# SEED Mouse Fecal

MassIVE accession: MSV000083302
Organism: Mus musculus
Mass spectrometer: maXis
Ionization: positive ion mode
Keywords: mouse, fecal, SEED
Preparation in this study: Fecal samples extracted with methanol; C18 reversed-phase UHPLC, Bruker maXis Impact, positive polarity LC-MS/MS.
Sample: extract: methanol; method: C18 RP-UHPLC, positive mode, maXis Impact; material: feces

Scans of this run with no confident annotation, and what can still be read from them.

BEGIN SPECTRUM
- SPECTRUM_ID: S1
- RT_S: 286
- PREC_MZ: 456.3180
(103.0762, 17) [C5H11O2+] (117.0897, 6) (123.0405, 6) (123.0822, 7) (131.0705, 62) [C6H11O3+]
(132.0747, 9) (135.1158, 6) (137.0589, 7) [C8H9O2+] (141.0900, 6) [C8H13O2+] (163.0752, 8) [C10H11O2+]
(189.1133, 6) [C9H17O4+] (309.0891, 11) (331.1608, 6) (333.1759, 29) (334.1805, 6)
(351.1843, 38) (352.1896, 7) (368.1979, 10) (369.1926, 20) (389.2522, 100) [C20H37O7+ loss of CH9NO2]
(441.2816, 10) (454.3210, 6)
END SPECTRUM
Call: Ion C21H46NO9+, likely [M+NH4]+ of C21H42O9; structure open. This scan alone may not settle the call.

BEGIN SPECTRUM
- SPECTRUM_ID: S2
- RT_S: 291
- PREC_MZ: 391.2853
(105.0701, 29) [C8H9+] (109.1024, 30) [C8H13+] (129.0693, 30) [C10H9+] (131.0849, 32) [C10H11+] (133.1014, 35) [C10H13+]
(145.1012, 28) [C11H13+] (147.0803, 61) [C10H11O+] (151.0760, 37) [C9H11O2+] (157.1011, 40) [C12H13+] (161.0948, 33)
(163.0765, 64) [C10H11O2+] (175.0771, 33) (175.1134, 32) (203.1095, 28) (227.1804, 29) [C17H23+]
(245.1904, 72) [C17H25O+] (273.1865, 34) [C18H25O2+] (330.2431, 100) (353.2464, 29) (359.2705, 87)
(360.2531, 52) (377.2796, 65)
END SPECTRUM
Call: Ion formula probably C24H39O4+. Class: Steroids and steroid derivatives.
Ranked candidates: Apocholic acid, CC(CCC(=O)O)C1CCC2=C3CCC4CC(O)CCC4(C)C3CC(O)C21C as [M+H]+: 12%; cholic acid, CC(CCC(=O)O)C1CCC2C3C(O)CC4CC(O)CCC4(C)C3CC(O)C12C as [M+H-H2O]+: 5%; none of these: 83%

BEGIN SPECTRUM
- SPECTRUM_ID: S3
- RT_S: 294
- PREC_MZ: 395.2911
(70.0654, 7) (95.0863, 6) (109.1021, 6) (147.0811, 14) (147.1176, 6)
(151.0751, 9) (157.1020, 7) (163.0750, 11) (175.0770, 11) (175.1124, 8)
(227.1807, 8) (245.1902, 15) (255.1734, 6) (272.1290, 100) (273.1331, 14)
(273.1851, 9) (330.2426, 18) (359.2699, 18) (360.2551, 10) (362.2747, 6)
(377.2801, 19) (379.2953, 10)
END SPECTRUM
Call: Ion formula probably C22H39N2O4+. This scan alone may not settle the call.

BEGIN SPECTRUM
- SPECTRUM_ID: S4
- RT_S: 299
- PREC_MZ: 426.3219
(121.1014, 11) [C9H13+] (133.1017, 12) [C10H13+] (135.1163, 15) [C10H15+] (136.1128, 12) (145.1011, 14) [C11H13+]
(147.1160, 20) [C11H15+] (159.1171, 33) [C12H15+] (161.1334, 26) [C12H17+] (173.1318, 10) [C13H17+] (175.1480, 10) [C13H19+]
(177.1281, 10) [C12H17O+] (185.1321, 13) [C14H17+] (193.1238, 8) [C12H17O2+] (213.1624, 11) [C16H21+] (319.2422, 13)
(337.2521, 29) [C24H33O+ loss of H11NO4] (338.2553, 9) (353.2490, 9) (355.2638, 100) [C24H35O2+ loss of H9NO3] (356.2681, 34)
(373.2719, 15) [C24H37O3+ loss of 2 H2O + NH3] (374.2767, 8)
END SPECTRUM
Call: Likely Muricholic acid, CC(CCC(=O)O)C1CCC2C3C(O)C(O)C4CC(O)CCC4(C)C3CCC12C (C24H40O5, [M+NH4]+).
Ranked candidates for C24H40O5 [M+NH4]+: Muricholic acid, CC(CCC(=O)O)C1CCC2C3C(O)C(O)C4CC(O)CCC4(C)C3CCC12C: 71%; CC(CCC(=O)O)C1CCC2C3C(O)CC4CC(O)CCC4(C)C3C(O)CC12C: 5%; none of these: 24%

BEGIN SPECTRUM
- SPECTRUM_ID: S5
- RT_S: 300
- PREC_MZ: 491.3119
(84.0812, 22) [C5H10N+] (128.0707, 23) [C6H10NO2+] (128.1072, 12) [C7H14NO+] (130.0865, 36) [C6H12NO2+] (166.1597, 14) [C11H20N+]
(183.1860, 27) [C11H23N2+] (255.1706, 68) [C13H23N2O3+] (256.1739, 12) (259.1333, 12) [C16H19O3+] (327.1961, 35) [C21H27O3+]
(360.2181, 11) [C21H30NO4+] (377.2439, 14) [C21H33N2O4+] (389.2073, 12) [C21H29N2O5+] (404.2310, 21) [C22H32N2O5+•] (405.2390, 24) [C22H33N2O5+ loss of C5H10O]
(410.2688, 17) [C26H36NO3+ loss of CH7NO3] (428.2790, 11) [C26H38NO4+ loss of CH5NO2] (447.2440, 17) (465.2522, 21) (473.3013, 100) [C27H41N2O5+ loss of H2O]
(474.3029, 30) (491.3111, 15) [C27H43N2O6+ (precursor)]
END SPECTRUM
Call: Ion formula probably C27H43N2O6+. This scan alone may not settle the call.

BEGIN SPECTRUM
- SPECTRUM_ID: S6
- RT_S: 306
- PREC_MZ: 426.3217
(95.0856, 7) [C7H11+] (105.0702, 6) [C8H9+] (107.0854, 8) [C8H11+] (121.1027, 8) (133.1012, 15) [C10H13+]
(135.1181, 8) [C10H15+] (145.1011, 16) [C11H13+] (147.1174, 11) [C11H15+] (159.1167, 41) [C12H15+] (161.1321, 17) [C12H17+]
(173.1334, 12) [C13H17+] (177.1260, 8) (193.1234, 7) [C12H17O2+] (195.1383, 7) [C12H19O2+] (199.1486, 13) [C15H19+]
(213.1637, 11) [C16H21+] (319.2429, 7) (337.2529, 22) [C24H33O+ loss of H11NO4] (355.2633, 100) [C24H35O2+ loss of H9NO3] (356.2673, 27)
(373.2750, 21) [C24H37O3+ loss of 2 H2O + NH3] (374.2771, 7)
END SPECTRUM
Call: Likely Muricholic acid, CC(CCC(=O)O)C1CCC2C3C(O)C(O)C4CC(O)CCC4(C)C3CCC12C (C24H40O5, [M+NH4]+).
Ranked candidates for C24H40O5 [M+NH4]+: Muricholic acid, CC(CCC(=O)O)C1CCC2C3C(O)C(O)C4CC(O)CCC4(C)C3CCC12C: 72%; CC(CCC(=O)O)C1CCC2C3C(O)CC4CC(O)CCC4(C)C3C(O)CC12C: 5%; none of these: 23%

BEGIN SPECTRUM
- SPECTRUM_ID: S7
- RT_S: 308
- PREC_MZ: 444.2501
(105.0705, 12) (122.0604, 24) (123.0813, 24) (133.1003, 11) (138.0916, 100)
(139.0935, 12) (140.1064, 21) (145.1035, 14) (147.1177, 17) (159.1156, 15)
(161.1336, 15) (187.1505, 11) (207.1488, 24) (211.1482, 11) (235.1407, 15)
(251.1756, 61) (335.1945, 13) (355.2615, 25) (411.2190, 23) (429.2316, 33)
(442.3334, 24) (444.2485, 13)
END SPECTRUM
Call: Fragments with one fitting formula: 161.1336 C12H17+, 147.1177 C11H15+, 123.0813 C8H11O+, 105.0705 C8H9+.

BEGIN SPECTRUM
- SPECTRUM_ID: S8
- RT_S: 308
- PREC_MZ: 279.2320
(67.0545, 28) [C5H7+] (79.0546, 18) [C6H7+] (81.0705, 100) [C6H9+] (82.0741, 11) (93.0704, 26) [C7H9+]
(95.0859, 94) [C7H11+] (97.0664, 10) (105.0699, 20) [C8H9+] (107.0848, 19) [C8H11+] (109.1007, 44) [C8H13+]
(119.0844, 12) (121.1017, 30) [C9H13+] (123.0813, 11) [C8H11O+] (131.0860, 32) [C10H11+] (133.1009, 19) [C10H13+]
(135.1174, 13) [C10H15+] (145.1000, 17) (147.1163, 9) [C11H15+] (149.0979, 12) (149.1343, 13)
(159.1163, 10) (163.1465, 9)
END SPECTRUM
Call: Probably FA 18:3, C18H30O2, as [M+H]+.

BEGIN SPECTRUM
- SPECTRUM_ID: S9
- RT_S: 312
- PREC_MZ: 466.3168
(85.0290, 39) [C4H5O2+] (121.1019, 5) [C9H13+] (123.0443, 100) (124.0491, 4) (137.0599, 10) [C8H9O2+]
(144.1019, 13) [C7H14NO2+] (147.0456, 3) (149.0591, 6) [C9H9O2+] (149.1311, 3) (159.1154, 5)
(163.0748, 7) [C10H11O2+] (177.0936, 4) (207.1413, 3) (277.2174, 19) [C18H29O2+] (278.2184, 5)
(305.2110, 92) [C19H29O3+] (306.2152, 17) (307.2254, 4) (319.2105, 4) (407.2416, 16) [C23H35O6+ loss of C3H9N]
(408.2489, 4) (466.3166, 93) [C26H44NO6+ (precursor)]
END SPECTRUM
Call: Ion C26H44NO6+, likely [M+H]+ of C26H43NO6; structure open.
Ranked candidates for C26H43NO6 [M+H]+: C[N+](C)(C)CC(CC(=O)[O-])OC(=O)CCCCCCCCCCCCc1cc(O)cc(O)c1 (in silico): 18%; none of these: 82%

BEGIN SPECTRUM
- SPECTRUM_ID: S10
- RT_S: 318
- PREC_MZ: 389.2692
(93.0700, 31) [C7H9+] (105.0699, 30) [C8H9+] (107.0862, 40) [C8H11+] (119.0856, 40) [C9H11+] (121.1011, 28) [C9H13+]
(133.1011, 44) [C10H13+] (135.1160, 40) [C10H15+] (145.1017, 57) [C11H13+] (147.1165, 60) [C11H15+] (157.1006, 34) [C12H13+]
(159.1174, 59) [C12H15+] (161.1321, 51) [C12H17+] (163.1136, 31) (171.1168, 32) [C13H15+] (175.1115, 29) [C12H15O+]
(177.1283, 25) [C12H17O+] (213.1637, 45) [C16H21+] (335.2380, 37) [C24H31O+ loss of 3 H2O] (353.2480, 65) [C24H33O2+ loss of 2 H2O] (355.2636, 91)
(371.2583, 55) [C24H35O3+ loss of H2O] (389.2688, 100) [C24H37O4+ (precursor)]
END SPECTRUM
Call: Ion formula C24H37O4+; adduct and structure open. Class: Steroids and steroid derivatives.

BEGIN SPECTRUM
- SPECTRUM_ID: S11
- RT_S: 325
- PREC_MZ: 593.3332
(124.0760, 6) [C7H10NO+] (180.1020, 100) [C10H14NO2+] (181.1055, 12) (303.1703, 42) [C17H23N2O3+] (304.1732, 9)
(343.1657, 10) [C19H23N2O4+] (344.1720, 7) (468.2488, 8) [C26H34N3O5+] (469.2525, 2)
END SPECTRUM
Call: [M+H]+ of C33H44N4O6; best candidate, uncertain: Urobilinogen, CCC1=C(C)C(Cc2[nH]c(Cc3[nH]c(CC4NC(=O)C(C)=C4CC)c(C)c3CCC(=O)O)c(CCC(=O)O)c2C)NC1=O. Class: Tetrapyrroles and derivatives.
Ranked candidates for C33H44N4O6 [M+H]+: Urobilinogen, CCC1=C(C)C(Cc2[nH]c(Cc3[nH]c(CC4NC(=O)C(C)=C4CC)c(C)c3CCC(=O)O)c(CCC(=O)O)c2C)NC1=O: 65%; CCC1=C(C)C(Cc2[nH]c(Cc3[nH]c(CC4NC(=O)C(CC)=C4C)c(C)c3CCC(=O)O)c(CCC(=O)O)c2C)NC1=O: 6%; none of these: 29%

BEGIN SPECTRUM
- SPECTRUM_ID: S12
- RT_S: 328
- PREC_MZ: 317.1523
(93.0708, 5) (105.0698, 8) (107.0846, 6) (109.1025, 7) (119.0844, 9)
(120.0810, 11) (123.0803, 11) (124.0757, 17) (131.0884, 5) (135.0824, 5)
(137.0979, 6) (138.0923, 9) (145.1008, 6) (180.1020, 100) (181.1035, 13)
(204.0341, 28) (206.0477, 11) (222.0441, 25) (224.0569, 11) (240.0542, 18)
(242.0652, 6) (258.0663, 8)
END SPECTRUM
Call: Fragments with one fitting formula: 145.1008 C11H13+, 138.0923 C8H12NO+, 120.0810 C8H10N+, 105.0698 C8H9+, 93.0708 C7H9+.

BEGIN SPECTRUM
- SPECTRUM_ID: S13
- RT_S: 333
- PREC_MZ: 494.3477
(85.0294, 29) [C4H5O2+] (95.0867, 10) [C7H11+] (99.0449, 9) [C5H7O2+] (109.1027, 14) (119.0853, 18) [C9H11+]
(121.1016, 22) [C9H13+] (123.0442, 71) (123.0809, 17) [C8H11O+] (123.1166, 16) [C9H15+] (124.0472, 11)
(137.0590, 13) [C8H9O2+] (149.0960, 64) [C10H13O+] (157.1016, 12) [C12H13+] (159.1159, 12) [C12H15+] (161.1318, 11) [C12H17+]
(189.1270, 21) [C13H17O+] (191.1082, 11) [C12H15O2+] (237.1079, 14) (333.2426, 65) [C21H33O3+] (334.2448, 10)
(435.2773, 10) [C25H39O6+ loss of C3H9N] (494.3464, 100) [C28H48NO6+ (precursor)]
END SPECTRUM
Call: Ion formula probably C28H48NO6+.

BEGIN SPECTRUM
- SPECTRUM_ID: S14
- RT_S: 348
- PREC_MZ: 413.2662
(95.0860, 19) [C7H11+] (107.0857, 15) [C8H11+] (109.1015, 16) [C8H13+] (119.0858, 17) [C9H11+] (121.1014, 14) [C9H13+]
(131.0854, 13) [C10H11+] (133.1015, 20) [C10H13+] (135.1167, 13) [C10H15+] (145.1008, 16) [C11H13+] (147.1168, 23) [C11H15+]
(149.1318, 15) [C11H17+] (159.1169, 35) [C12H15+] (161.1322, 25) [C12H17+] (173.1315, 18) [C13H17+] (175.1483, 14) [C13H19+]
(185.1324, 13) [C14H17+] (199.1481, 17) [C15H19+] (213.1637, 18) [C16H21+] (241.1936, 14) (255.2102, 14)
(397.3094, 43) (413.2662, 100) [C24H38NaO4+ (precursor)]
END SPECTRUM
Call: Ion formula C24H38NaO4+; adduct and structure open. Class: Steroids and steroid derivatives.

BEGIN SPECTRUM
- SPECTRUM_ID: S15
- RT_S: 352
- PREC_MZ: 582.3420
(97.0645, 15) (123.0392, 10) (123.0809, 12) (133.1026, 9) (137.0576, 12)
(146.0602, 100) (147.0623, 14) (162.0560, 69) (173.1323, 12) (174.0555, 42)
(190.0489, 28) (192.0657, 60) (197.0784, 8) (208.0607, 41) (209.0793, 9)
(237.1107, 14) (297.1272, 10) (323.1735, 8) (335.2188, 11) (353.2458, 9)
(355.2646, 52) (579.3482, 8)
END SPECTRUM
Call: Fragments with one fitting formula: 173.1323 C13H17+.
